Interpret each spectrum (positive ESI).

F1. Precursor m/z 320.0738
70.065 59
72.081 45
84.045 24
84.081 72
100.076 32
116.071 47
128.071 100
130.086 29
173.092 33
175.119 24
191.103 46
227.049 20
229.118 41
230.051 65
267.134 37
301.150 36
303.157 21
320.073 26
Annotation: Small ions: 116.071 C5H10NO2+, 84.081 C5H10N+, 84.045 C4H6NO+, 72.081 C4H10N+, 70.065 C4H8N+. Often a marker: 84.081 (lysine or pipecolate immonium), 84.045 (glutamate or glutamine fragment), 70.065 (proline immonium); isomers are possible. Observed at 0.3 min.

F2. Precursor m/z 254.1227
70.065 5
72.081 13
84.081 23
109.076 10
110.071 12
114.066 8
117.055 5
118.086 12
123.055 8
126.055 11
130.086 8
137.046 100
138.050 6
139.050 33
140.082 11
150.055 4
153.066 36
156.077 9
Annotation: Small ions: 118.086 C5H12NO2+, 84.081 C5H10N+, 72.081 C4H10N+, 70.065 C4H8N+. Often a marker: 84.081 (lysine or pipecolate immonium); isomers are possible. Observed at 0.4 min.

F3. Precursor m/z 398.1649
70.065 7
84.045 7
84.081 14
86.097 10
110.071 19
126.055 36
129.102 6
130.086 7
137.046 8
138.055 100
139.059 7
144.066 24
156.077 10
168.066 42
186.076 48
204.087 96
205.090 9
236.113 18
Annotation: Tentatively COC1C(O)C(CO)OC(OC2C(O)C(CO)OC(O)C2NC(C)=O)C1O or a related isomer (C15H27NO11, [M+H]+). Likely class: Organooxygen compounds. Confidence 0.52. Observed at 0.4 min.
Fragment ions: 70.065: C4H8N+; 84.045: C4H6NO+; 84.081: C5H10N+; 86.097: C5H12N+; 126.055: C6H8NO2+; 130.086: C6H12NO2+; 138.055: C7H8NO2+; 144.066: C6H10NO3+; 168.066: C8H10NO3+; 186.076: C8H12NO4+; 204.087: C8H14NO5+ (loss of C7H14O6); 236.113: C9H18NO6+ (loss of C6H10O5)

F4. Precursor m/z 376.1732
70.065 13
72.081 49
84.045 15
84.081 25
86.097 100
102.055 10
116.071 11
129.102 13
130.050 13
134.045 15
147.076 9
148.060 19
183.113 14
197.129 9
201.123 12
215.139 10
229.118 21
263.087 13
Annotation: Tentatively Leu-Asp-Glu, CC(C)CC(N)C(=O)NC(CC(=O)O)C(=O)NC(CCC(=O)O)C(=O)O or a related isomer (C15H25N3O8, [M+H]+). Likely class: Polypeptides. Confidence 0.52. Observed at 0.5 min.
Fragment ions: 70.065: C4H8N+; 72.081: C4H10N+; 84.045: C4H6NO+; 84.081: C5H10N+; 86.097: C5H12N+; 102.055: C4H8NO2+; 116.071: C5H10NO2+; 129.102: C6H13N2O+; 130.050: C5H8NO3+; 134.045: C4H8NO4+; 147.076: C5H11N2O3+; 148.060: C5H10NO4+; 183.113: C9H15N2O2+ (loss of C6H11NO6); 197.129: C10H17N2O2+ (loss of C5H9NO6); 201.123: C9H17N2O3+ (loss of C6H9NO5); 215.139: C10H19N2O3+ (loss of C5H7NO5); 229.118: C10H17N2O4+ (loss of C5H9NO4); 263.087: C9H15N2O7+ (loss of C6H11NO)
Structure candidates for C15H25N3O8 [M+H]+, most likely first: Leu-Asp-Glu, CC(C)CC(N)C(=O)NC(CC(=O)O)C(=O)NC(CCC(=O)O)C(=O)O, p=0.08; Leu-Glu-Asp, CC(C)CC(N)C(=O)NC(CCC(=O)O)C(=O)NC(CC(=O)O)C(=O)O, p=0.08; something else, p=0.84

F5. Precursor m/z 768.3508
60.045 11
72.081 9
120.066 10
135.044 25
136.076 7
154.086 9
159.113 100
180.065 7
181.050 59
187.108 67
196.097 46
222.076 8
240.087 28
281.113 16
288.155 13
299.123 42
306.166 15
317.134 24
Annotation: Small ions: 120.066 C4H10NO3+, 72.081 C4H10N+, 60.045 C2H6NO+. Observed at 0.5 min.

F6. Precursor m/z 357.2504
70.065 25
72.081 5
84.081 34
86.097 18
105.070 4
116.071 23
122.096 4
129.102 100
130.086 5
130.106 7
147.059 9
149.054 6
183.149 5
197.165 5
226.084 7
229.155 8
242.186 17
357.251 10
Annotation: Tentatively Lys-Leu-Pro, CC(C)CC(NC(=O)C(N)CCCCN)C(=O)N1CCCC1C(=O)O or a related isomer (C17H32N4O4, [M+H]+). Likely class: Carboxylic acids and derivatives. Confidence 0.51. Observed at 0.7 min.
Fragment ions: 70.065: C4H8N+; 72.081: C4H10N+; 84.081: C5H10N+; 86.097: C5H12N+; 105.070: C8H9+; 116.071: C5H10NO2+; 129.102: C6H13N2O+; 130.086: C6H12NO2+; 183.149: C10H19N2O+ (loss of C7H14N2O3); 197.165: C11H21N2O+ (loss of C6H12N2O3); 229.155: C11H21N2O3+ (loss of C6H12N2O); 242.186: C12H24N3O2+ (loss of C5H9NO2); 357.251: C17H33N4O4+ (precursor)
Structure candidates for C17H32N4O4 [M+H]+, most likely first: Lys-Leu-Pro, CC(C)CC(NC(=O)C(N)CCCCN)C(=O)N1CCCC1C(=O)O, p=0.21; Lys-Ile-Pro, CCC(C)C(NC(=O)C(N)CCCCN)C(=O)N1CCCC1C(=O)O, p=0.15; something else, p=0.64

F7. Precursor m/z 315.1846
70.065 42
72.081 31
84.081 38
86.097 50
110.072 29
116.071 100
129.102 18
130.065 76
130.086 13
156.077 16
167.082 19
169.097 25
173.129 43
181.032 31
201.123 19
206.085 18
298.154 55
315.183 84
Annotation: Small ions: 130.065 C9H8N+, 116.071 C5H10NO2+, 86.097 C5H12N+, 84.081 C5H10N+, 72.081 C4H10N+, 70.065 C4H8N+. Often a marker: 130.065 (indole methylene), 86.097 (leucine or isoleucine immonium), 84.081 (lysine or pipecolate immonium); isomers are possible. Observed at 0.8 min.

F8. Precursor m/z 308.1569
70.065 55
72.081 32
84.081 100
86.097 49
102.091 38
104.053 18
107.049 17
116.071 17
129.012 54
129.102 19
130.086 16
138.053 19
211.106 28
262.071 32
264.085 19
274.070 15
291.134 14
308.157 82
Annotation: Tentative composition C13H23N3NaO4+. Another ion of the same compound would help confirm this. Confidence 0.54. Observed at 0.9 min.
Fragment ions: 70.065: C4H8N+; 72.081: C4H10N+; 84.081: C5H10N+; 86.097: C5H12N+; 102.091: C5H12NO+; 107.049: C7H7O+; 116.071: C5H10NO2+ (loss of C8H13N2NaO2); 129.102: C6H13N2O+ (loss of C7H10NNaO3); 130.086: C6H12NO2+ (loss of C7H11N2NaO2); 138.053: C5H9NNaO2+ (loss of C8H14N2O2); 211.106: C8H16N2NaO3+ (loss of C5H7NO); 308.157: C13H23N3NaO4+ (precursor)

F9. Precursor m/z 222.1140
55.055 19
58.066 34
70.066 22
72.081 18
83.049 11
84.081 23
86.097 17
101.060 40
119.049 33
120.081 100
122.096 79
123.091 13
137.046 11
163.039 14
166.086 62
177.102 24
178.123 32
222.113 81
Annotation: Small ions: 122.096 C8H12N+, 120.081 C8H10N+, 86.097 C5H12N+, 84.081 C5H10N+, 72.081 C4H10N+, 70.066 C4H8N+, 58.066 C3H8N+, 55.055 C4H7+. Often a marker: 120.081 (phenylalanine immonium), 86.097 (leucine or isoleucine immonium), 84.081 (lysine or pipecolate immonium); isomers are possible. Observed at 1.0 min.

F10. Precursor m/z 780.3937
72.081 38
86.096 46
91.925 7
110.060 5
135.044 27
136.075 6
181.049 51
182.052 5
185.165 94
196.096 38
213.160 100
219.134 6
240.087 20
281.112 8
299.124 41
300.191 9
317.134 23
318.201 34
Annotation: Small ions: 86.096 C5H12N+, 72.081 C4H10N+. Often a marker: 86.096 (leucine or isoleucine immonium); isomers are possible. Observed at 1.3 min.

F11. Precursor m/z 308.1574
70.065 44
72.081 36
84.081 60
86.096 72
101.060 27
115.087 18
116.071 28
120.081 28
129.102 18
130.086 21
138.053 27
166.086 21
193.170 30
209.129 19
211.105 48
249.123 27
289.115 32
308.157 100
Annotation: C13H23N3NaO4+; most likely C13H23N3O4 as [M+Na]+. No structure assigned. Likely class: Carboxylic acids and derivatives. Another ion of the same compound would help confirm this. Confidence 0.88. Observed at 1.5 min.
Fragment ions: 70.065: C4H8N+; 72.081: C4H10N+; 84.081: C5H10N+; 86.096: C5H12N+; 101.060: C5H9O2+; 115.087: C5H11N2O+ (loss of C8H12NNaO3); 116.071: C5H10NO2+ (loss of C8H13N2NaO2); 120.081: C8H10N+ (loss of C5H13N2NaO4); 129.102: C6H13N2O+ (loss of C7H10NNaO3); 130.086: C6H12NO2+ (loss of C7H11N2NaO2); 138.053: C5H9NNaO2+ (loss of C8H14N2O2); 166.086: C9H12NO2+ (loss of C4H11N2NaO2); 193.170: C12H21N2+ (loss of CH2NNaO4); 209.129: C11H17N2O2+ (loss of C2H6NNaO2); 211.105: C8H16N2NaO3+ (loss of C5H7NO); 249.123: C13H17N2O3+ (loss of H6NNaO); 308.157: C13H23N3NaO4+ (precursor)

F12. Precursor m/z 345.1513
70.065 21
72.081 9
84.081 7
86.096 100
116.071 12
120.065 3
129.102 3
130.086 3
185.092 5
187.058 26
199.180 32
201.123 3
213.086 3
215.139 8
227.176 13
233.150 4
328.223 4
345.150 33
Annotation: Small ions: 116.071 C5H10NO2+, 86.096 C5H12N+, 84.081 C5H10N+, 72.081 C4H10N+, 70.065 C4H8N+. Often a marker: 86.096 (leucine or isoleucine immonium), 70.065 (proline immonium); isomers are possible. Observed at 1.5 min.

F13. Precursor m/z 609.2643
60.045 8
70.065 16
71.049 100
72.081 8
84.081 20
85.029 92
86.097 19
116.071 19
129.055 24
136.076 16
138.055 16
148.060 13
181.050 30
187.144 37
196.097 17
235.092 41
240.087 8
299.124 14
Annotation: Small ions: 136.076 C8H10NO+, 129.055 C6H9O3+, 116.071 C5H10NO2+, 86.097 C5H12N+, 85.029 C4H5O2+, 84.081 C5H10N+, 72.081 C4H10N+, 71.049 C4H7O+, 70.065 C4H8N+, 60.045 C2H6NO+. Often a marker: 136.076 (tyrosine immonium), 86.097 (leucine or isoleucine immonium), 84.081 (lysine or pipecolate immonium); isomers are possible. Observed at 1.5 min.

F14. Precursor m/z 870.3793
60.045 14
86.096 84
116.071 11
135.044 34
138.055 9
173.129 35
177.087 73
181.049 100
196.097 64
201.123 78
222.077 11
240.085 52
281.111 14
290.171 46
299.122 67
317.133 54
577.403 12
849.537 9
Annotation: Small ions: 116.071 C5H10NO2+, 86.096 C5H12N+, 60.045 C2H6NO+. Often a marker: 86.096 (leucine or isoleucine immonium); isomers are possible. Observed at 1.6 min.

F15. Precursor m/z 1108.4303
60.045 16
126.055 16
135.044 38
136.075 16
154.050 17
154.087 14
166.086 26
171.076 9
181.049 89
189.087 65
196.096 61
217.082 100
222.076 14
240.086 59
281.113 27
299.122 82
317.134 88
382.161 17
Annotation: Small ions: 171.076 C7H11N2O3+, 154.087 C8H12NO2+, 60.045 C2H6NO+. Observed at 1.8 min.

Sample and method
Organism or sample type: Mus musculus
Acquired on: Q Exactive
Preparation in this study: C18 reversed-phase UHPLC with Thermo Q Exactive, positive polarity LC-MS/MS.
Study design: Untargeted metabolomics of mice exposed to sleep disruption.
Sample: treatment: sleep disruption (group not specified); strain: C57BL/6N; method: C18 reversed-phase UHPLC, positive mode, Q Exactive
Dataset: ONR MouseStudy
Tags: Sleep disruption
